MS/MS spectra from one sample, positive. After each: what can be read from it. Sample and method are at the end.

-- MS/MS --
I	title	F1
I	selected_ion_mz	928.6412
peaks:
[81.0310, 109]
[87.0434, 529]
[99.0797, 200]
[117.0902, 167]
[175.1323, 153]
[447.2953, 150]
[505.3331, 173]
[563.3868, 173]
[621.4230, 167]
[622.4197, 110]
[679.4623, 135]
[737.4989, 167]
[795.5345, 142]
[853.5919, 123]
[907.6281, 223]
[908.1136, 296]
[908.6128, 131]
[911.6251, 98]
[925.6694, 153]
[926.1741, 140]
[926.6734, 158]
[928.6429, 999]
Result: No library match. Formula: undetermined. By mass alone: 87.0434 C4H7O2+. Elutes at 9.7 min.

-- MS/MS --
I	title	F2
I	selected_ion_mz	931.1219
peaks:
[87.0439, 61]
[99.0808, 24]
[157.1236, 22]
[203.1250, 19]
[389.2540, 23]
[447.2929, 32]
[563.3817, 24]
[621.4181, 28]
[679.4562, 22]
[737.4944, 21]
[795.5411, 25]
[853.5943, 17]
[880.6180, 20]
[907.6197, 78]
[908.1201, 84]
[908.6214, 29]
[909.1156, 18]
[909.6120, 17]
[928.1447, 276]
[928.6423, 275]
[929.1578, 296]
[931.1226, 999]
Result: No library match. Formula: undetermined. By mass alone: 99.0808 C6H11O+, 87.0439 C4H7O2+. Elutes at 9.7 min.

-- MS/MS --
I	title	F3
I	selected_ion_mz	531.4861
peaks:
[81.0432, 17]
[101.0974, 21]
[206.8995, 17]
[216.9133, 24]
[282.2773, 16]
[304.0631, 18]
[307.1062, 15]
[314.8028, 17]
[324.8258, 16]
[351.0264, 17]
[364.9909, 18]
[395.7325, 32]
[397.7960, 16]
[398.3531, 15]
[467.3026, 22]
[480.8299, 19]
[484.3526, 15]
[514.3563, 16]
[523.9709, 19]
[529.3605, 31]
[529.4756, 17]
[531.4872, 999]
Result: The ion is C32H64N2NaO2+. This ion alone may not settle the call. Elutes at 9.7 min.

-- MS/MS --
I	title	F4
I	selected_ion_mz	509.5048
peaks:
[83.9769, 59]
[142.9380, 554]
[226.1840, 59]
[226.2149, 88]
[226.2411, 51]
[227.2208, 62]
[237.1173, 72]
[253.2672, 120]
[254.2476, 999] C16H32NO+
[271.2730, 190] C16H35N2O+
[272.2806, 54]
[281.2904, 59]
[282.2807, 611]
[283.2880, 154]
[285.8732, 56]
[299.3065, 190] C18H39N2O+
[310.3152, 123]
[327.3326, 52]
[468.7175, 69]
[506.3371, 54]
[507.3326, 56]
[509.5031, 873] C32H65N2O2+ (precursor)
Result: [M+H]+ of C32H64N2O2; a weak lead is N-[2-(tetradecanoylamino)ethyl]hexadecanamide, CCCCCCCCCCCCCCCC(=O)NCCNC(=O)CCCCCCCCCCCCC or something close to it. A better scan would help confirm this. Elutes at 9.7 min.
Structure candidates for C32H64N2O2 [M+H]+, most likely first: 0.58 N-[2-(tetradecanoylamino)ethyl]hexadecanamide, CCCCCCCCCCCCCCCC(=O)NCCNC(=O)CCCCCCCCCCCCC; 0.42 none of these

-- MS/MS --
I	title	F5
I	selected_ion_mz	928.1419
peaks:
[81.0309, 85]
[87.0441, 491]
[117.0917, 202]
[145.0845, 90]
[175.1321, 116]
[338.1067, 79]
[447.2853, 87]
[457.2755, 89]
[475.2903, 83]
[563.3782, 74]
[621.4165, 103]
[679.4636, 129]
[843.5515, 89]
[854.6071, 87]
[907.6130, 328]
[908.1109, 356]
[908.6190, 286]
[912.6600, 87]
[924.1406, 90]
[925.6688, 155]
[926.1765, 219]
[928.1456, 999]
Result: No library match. Formula: undetermined. By mass alone: 117.0917 C6H13O2+, 87.0441 C4H7O2+. Elutes at 9.7 min.

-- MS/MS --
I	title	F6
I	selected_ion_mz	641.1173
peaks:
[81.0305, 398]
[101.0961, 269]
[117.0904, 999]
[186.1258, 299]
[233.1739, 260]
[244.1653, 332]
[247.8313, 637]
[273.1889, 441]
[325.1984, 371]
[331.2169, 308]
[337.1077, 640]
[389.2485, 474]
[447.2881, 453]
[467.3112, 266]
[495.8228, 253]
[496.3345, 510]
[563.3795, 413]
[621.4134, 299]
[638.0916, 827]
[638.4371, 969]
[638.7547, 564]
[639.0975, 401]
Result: Ion formula probably C30H25O16+. A better scan would help confirm this. Much of the strong signal is not assigned to this ion. Elutes at 9.7 min.

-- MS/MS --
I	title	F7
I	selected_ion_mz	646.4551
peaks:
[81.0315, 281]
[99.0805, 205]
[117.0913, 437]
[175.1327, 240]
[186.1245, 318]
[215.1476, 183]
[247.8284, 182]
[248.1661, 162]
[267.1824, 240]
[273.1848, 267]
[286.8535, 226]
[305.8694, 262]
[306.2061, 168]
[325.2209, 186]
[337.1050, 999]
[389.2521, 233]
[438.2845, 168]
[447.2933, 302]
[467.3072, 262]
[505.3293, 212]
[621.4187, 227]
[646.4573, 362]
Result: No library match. Formula: undetermined. By mass alone: 117.0913 C6H13O2+, 99.0805 C6H11O+. Elutes at 9.8 min.

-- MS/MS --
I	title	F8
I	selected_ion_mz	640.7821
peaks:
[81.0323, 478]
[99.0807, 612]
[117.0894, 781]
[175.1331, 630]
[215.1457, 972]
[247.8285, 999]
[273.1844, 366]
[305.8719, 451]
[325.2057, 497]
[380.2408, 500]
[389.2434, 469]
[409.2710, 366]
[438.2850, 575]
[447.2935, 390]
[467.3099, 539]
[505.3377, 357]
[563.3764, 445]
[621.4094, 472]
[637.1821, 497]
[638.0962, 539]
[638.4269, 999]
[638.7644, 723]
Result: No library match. Formula: undetermined. By mass alone: 99.0807 C6H11O+. Elutes at 9.8 min.

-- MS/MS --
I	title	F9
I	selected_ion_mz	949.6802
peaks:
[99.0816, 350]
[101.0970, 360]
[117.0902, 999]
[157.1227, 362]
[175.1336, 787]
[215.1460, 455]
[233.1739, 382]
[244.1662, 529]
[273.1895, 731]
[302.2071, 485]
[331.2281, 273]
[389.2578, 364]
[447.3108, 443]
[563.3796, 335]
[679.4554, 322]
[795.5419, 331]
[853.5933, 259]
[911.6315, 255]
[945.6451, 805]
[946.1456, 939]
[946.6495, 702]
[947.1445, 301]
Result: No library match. Formula: undetermined. By mass alone: 157.1227 C9H17O2+. Elutes at 9.8 min.

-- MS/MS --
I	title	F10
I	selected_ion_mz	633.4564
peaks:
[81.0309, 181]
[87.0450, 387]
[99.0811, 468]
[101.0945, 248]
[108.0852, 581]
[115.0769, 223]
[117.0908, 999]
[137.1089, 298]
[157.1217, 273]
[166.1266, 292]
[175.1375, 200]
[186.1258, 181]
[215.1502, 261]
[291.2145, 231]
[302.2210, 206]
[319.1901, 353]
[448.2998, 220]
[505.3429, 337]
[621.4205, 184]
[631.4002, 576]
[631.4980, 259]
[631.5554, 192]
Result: Ion formula probably C34H65O10+. Much of the strong signal is not assigned to this ion. Elutes at 9.8 min.

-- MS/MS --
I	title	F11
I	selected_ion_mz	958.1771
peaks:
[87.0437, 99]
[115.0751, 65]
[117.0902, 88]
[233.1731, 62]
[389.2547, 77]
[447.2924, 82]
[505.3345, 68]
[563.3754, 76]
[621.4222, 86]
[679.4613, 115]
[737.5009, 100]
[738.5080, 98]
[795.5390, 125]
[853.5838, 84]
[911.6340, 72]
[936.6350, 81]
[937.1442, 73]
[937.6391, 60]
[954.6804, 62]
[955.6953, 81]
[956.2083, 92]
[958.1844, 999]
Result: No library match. Formula: undetermined. By mass alone: 87.0437 C4H7O2+. Elutes at 9.8 min.

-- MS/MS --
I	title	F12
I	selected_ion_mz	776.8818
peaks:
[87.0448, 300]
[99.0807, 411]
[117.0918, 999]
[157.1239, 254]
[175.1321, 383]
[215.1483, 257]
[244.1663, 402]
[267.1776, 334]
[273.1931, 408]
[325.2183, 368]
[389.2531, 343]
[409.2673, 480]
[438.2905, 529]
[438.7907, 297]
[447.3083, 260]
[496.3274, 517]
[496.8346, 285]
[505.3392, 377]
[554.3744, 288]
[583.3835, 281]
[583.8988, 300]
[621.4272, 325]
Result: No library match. Formula: undetermined. By mass alone: 99.0807 C6H11O+, 87.0448 C4H7O2+. Elutes at 9.8 min.

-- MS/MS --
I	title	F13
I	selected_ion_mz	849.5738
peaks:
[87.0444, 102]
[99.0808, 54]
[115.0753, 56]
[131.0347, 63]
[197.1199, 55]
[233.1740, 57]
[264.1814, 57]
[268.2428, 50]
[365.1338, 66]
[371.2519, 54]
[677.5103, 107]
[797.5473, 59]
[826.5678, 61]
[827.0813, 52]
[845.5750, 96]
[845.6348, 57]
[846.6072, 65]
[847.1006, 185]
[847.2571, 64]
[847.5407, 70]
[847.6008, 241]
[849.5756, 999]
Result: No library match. Formula: undetermined. By mass alone: 99.0808 C6H11O+, 87.0444 C4H7O2+. Elutes at 9.8 min.

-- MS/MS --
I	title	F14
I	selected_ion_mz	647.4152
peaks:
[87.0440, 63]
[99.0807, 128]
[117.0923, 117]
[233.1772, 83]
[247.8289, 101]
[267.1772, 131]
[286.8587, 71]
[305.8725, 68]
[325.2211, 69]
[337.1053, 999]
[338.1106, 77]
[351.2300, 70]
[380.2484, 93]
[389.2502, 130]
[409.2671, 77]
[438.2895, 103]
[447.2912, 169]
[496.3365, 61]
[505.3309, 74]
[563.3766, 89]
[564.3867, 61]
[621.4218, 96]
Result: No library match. Formula: undetermined. By mass alone: 99.0807 C6H11O+, 87.0440 C4H7O2+. Elutes at 9.9 min.

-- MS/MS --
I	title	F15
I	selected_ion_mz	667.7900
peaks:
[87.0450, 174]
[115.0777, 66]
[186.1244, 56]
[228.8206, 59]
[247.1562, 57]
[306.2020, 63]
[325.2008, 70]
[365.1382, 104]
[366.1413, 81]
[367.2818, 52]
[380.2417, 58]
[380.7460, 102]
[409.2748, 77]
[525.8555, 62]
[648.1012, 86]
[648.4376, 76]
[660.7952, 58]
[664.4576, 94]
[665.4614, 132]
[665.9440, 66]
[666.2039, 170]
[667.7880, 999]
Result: Likely inorganic or metal-containing ion. A better scan would help confirm this. Elutes at 9.9 min.

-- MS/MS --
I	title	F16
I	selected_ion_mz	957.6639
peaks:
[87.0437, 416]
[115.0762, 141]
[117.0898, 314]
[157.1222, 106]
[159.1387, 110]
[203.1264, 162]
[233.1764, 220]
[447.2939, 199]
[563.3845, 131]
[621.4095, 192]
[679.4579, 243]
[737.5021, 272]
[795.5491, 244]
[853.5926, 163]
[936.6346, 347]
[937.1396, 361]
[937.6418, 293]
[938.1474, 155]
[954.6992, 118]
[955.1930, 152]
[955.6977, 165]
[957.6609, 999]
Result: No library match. Formula: undetermined. By mass alone: 159.1387 C9H19O2+, 157.1222 C9H17O2+, 87.0437 C4H7O2+. Elutes at 9.9 min.

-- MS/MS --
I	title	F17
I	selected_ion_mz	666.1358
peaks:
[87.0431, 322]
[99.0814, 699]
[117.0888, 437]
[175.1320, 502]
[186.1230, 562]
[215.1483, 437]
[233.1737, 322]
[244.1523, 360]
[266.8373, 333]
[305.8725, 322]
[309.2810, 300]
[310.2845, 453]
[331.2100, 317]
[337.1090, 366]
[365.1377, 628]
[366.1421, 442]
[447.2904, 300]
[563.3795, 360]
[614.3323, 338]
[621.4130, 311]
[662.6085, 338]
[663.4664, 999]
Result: Ion formula probably C21H30N7O14P2+. A better scan would help confirm this. Elutes at 9.9 min.

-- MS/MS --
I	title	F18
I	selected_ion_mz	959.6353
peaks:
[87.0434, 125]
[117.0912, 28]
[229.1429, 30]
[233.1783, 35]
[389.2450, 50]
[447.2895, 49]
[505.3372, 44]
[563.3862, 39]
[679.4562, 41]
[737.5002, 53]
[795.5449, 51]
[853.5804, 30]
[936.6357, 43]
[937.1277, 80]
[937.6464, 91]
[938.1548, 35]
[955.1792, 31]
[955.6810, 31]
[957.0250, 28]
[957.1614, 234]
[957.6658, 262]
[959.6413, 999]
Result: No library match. Formula: undetermined. By mass alone: 117.0912 C6H13O2+, 87.0434 C4H7O2+. Elutes at 9.9 min.

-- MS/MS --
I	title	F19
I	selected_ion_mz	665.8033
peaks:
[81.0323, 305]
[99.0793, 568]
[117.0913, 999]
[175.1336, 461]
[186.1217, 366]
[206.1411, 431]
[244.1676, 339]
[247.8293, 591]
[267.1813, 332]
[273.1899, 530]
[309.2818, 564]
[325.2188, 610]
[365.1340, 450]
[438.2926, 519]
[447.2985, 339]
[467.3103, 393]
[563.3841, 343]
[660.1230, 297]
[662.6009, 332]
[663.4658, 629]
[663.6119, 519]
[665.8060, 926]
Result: Likely inorganic or metal-containing ion. A better scan would help confirm this. Elutes at 9.9 min.

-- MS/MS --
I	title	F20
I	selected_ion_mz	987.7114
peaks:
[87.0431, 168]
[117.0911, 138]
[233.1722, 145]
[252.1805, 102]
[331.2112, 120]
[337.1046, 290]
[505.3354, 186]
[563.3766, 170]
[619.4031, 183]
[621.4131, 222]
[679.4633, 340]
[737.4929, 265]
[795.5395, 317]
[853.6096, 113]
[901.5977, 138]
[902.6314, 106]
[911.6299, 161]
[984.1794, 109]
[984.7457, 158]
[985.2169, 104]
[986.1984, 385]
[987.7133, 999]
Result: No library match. Formula: undetermined. By mass alone: 117.0911 C6H13O2+, 87.0431 C4H7O2+. Elutes at 10.0 min.

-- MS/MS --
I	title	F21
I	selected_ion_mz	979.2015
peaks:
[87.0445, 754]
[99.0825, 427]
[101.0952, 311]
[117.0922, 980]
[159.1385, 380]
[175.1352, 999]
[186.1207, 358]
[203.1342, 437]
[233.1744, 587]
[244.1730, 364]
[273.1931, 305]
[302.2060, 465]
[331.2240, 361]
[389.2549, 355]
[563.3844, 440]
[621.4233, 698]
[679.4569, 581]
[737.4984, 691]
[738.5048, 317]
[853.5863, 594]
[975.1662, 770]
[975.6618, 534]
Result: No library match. Formula: undetermined. By mass alone: 159.1385 C9H19O2+, 87.0445 C4H7O2+. Elutes at 10.0 min.

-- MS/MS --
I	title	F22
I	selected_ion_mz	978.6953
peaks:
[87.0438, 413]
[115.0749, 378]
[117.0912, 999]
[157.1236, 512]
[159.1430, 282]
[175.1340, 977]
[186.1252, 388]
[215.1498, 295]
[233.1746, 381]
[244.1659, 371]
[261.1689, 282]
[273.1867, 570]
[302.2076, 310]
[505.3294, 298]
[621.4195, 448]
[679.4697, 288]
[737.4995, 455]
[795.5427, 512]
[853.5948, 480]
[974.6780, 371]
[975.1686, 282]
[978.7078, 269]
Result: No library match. Formula: undetermined. By mass alone: 117.0912 C6H13O2+, 87.0438 C4H7O2+. Elutes at 10.1 min.

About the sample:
Sample origin: Homo sapiens
MS platform: maXis
Study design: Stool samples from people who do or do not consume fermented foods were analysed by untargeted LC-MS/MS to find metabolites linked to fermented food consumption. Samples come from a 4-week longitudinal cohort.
Sample: material: feces
Title: Danone fermentation study
Tags: fecal, fermentation, fermented foods
